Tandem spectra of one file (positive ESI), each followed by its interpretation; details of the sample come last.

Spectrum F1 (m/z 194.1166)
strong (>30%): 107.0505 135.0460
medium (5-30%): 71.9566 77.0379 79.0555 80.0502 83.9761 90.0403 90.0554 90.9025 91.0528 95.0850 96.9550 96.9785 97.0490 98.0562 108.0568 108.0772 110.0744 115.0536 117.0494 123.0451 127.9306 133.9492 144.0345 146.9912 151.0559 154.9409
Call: Ion C11H16NO2+, likely [M+H]+ of C11H15NO2; structure open. Retention 2.9 min.

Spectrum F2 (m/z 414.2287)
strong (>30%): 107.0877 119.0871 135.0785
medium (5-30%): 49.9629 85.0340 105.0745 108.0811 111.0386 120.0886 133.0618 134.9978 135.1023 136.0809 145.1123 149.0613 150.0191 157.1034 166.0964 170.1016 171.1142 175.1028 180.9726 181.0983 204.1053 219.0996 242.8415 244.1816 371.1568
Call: Small ions: 135.1023 C6H15O3+, 108.0811 C7H10N+. Retention 7.0 min.

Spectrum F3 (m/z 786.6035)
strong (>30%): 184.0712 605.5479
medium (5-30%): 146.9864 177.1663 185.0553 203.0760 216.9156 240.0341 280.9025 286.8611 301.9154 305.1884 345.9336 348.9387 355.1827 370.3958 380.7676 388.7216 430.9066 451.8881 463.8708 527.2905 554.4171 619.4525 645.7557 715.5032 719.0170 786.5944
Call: Ion formula probably C44H85NO8P+. Retention 9.3 min.

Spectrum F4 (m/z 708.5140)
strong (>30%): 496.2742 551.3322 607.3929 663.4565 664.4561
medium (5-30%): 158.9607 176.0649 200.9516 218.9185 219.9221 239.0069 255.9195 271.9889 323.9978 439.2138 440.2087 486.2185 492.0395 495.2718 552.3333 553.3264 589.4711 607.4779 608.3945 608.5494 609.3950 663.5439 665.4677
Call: Mass differences fit C2H7N to 663.4565. Ranked ion formulas (unconfirmed): C37H75NO9P+, score 0.26. Retention 12.5 min.

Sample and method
Sample origin: Homo sapiens
MS platform: maXis
Preparation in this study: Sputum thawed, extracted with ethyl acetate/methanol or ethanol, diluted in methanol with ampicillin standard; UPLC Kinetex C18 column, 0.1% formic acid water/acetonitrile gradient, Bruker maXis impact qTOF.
Sample: material: mouth rinse; method: C18 reversed-phase, positive ESI, maXis qTOF
Title: Cross Sectional CF Sputum Samples
Keywords: cystic fibrosis, sputum
